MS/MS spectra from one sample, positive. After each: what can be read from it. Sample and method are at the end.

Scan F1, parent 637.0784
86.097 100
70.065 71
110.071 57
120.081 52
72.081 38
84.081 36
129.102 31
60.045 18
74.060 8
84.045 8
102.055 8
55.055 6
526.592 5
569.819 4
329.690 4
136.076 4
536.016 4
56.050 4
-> Small ions: 129.102 C6H13N2O+, 120.081 C8H10N+, 110.071 C5H8N3+, 102.055 C4H8NO2+, 86.097 C5H12N+, 84.081 C5H10N+, 84.045 C4H6NO+, 74.060 C3H8NO+, 72.081 C4H10N+, 70.065 C4H8N+, 60.045 C2H6NO+, 55.055 C4H7+. Often a marker: 120.081 (phenylalanine immonium), 110.071 (histidine immonium), 86.097 (leucine or isoleucine immonium); isomers are possible. Candidate ion formulas, none certain: C17H27N4O18P2+ (90% of fragment height). RT = 4.4 min

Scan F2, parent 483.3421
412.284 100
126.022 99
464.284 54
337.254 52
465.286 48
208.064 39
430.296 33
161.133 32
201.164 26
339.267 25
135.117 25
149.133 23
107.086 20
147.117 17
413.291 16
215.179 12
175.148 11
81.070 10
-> [M+NH4]+ of C26H43NO6; probably glycocholic acid, CC(CCC(=O)NCC(=O)O)C1CCC2C3C(O)CC4CC(O)CCC4(C)C3CC(O)C12C or a near isomer. Estimated probability 0.76. RT = 4.5 min.
Peak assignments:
m/z 81.070 C6H9+
m/z 107.086 C8H11+
m/z 135.117 C10H15+
m/z 147.117 C11H15+
m/z 149.133 C11H17+
m/z 161.133 C12H17+
m/z 175.148 C13H19+
m/z 201.164 C15H21+
m/z 215.179 C16H23+
m/z 339.267 C24H35O+ (loss of C2H12N2O5)
m/z 412.284 C26H38NO3+ (loss of H9NO3)
m/z 413.291 C23H41O6+ (loss of C3H6N2)
m/z 430.296 C26H40NO4+ (loss of 2 H2O + NH3)
Possible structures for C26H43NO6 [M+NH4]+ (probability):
0.15 glycohyocholic acid, CC(CCC(=O)NCC(=O)O)C1CCC2C3C(O)C(O)C4CC(O)CCC4(C)C3CCC12C
0.07 CC(CCC(=O)NCC(=O)O)C1CCC2C3(O)CCC4CC(O)CCC4(C)C3CC(O)C12C
0.06 glycocholic acid, CC(CCC(=O)NCC(=O)O)C1CCC2C3C(O)CC4CC(O)CCC4(C)C3CC(O)C12C
0.04 CC(CCC(=O)NCC(=O)O)C1CCC2C3CC(O)C4CC(O)CCC4(C)C3CC(O)C12C
0.68 other

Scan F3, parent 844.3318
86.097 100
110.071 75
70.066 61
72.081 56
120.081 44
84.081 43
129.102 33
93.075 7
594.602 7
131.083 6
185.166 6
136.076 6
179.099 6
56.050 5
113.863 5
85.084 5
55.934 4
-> Small ions: 136.076 C8H10NO+, 129.102 C6H13N2O+, 120.081 C8H10N+, 110.071 C5H8N3+, 86.097 C5H12N+, 84.081 C5H10N+, 72.081 C4H10N+, 70.066 C4H8N+. Often a marker: 120.081 (phenylalanine immonium), 110.071 (histidine immonium), 86.097 (leucine or isoleucine immonium); isomers are possible. RT = 4.6 min
